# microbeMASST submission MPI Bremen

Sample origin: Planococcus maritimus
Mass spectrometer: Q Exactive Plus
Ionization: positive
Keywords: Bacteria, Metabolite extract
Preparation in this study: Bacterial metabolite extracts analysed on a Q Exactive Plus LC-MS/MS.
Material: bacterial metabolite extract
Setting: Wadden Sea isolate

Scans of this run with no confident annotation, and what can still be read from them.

Scan(spectrum_id=1, pepmass=372.2400, charge="1+", rt_sec=692, masses=[67.887, 74.097, 89.060, 93.001, 121.032, 145.122, 165.057, 183.068, 209.084, 227.094, 241.290, 271.121, 306.995, 327.182], heights=[7, 8, 31, 8, 23, 9, 72, 6, 18, 22, 5, 35, 4, 100], annotation=["", "", "C4H9O2+", "C2H5O2S+", "C4H9O2S+", "C8H17O2+", "C6H13O3S+", "C6H15O4S+", "", "C8H19O5S+", "", "C10H23O6S+", "", "C14H31O6S+"])
-> C16H38NO6S+; most likely C16H34O6S as [M+NH4]+. No structure assigned. (p = 0.74).
Structure candidates for C16H34O6S [M+NH4]+, most likely first: CCCCCCOCCOCCOCCOCCS(=O)(=O)CC (in silico), p=20%; something else, p=80%

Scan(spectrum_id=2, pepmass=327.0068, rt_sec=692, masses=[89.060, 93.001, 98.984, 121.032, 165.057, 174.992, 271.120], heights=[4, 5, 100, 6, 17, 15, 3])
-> Ion formula C9H19Cl3O4P+; adduct and structure open.

Scan(spectrum_id=3, pepmass=341.1615, charge="1+", rt_sec=700, masses=[55.055, 57.070, 66.950, 77.006, 83.086, 89.060, 101.096, 119.016, 133.085, 135.011, 165.058, 167.009, 179.037, 197.048, 223.063, 241.074, 267.089, 285.098], heights=[5, 11, 12, 5, 4, 40, 4, 4, 3, 55, 4, 4, 100, 4, 19, 14, 12, 22], annotation=["C4H7+", "C4H9+", "", "C2H5OS+", "", "C4H9O2+", "C6H13O+", "", "", "C4H7O3S+", "", "", "C6H11O4S+", "", "C8H15O5S+", "C8H17O6S+", "C10H19O6S+", ""])
-> Ion formula probably C14H29O7S+. (p = 0.63)
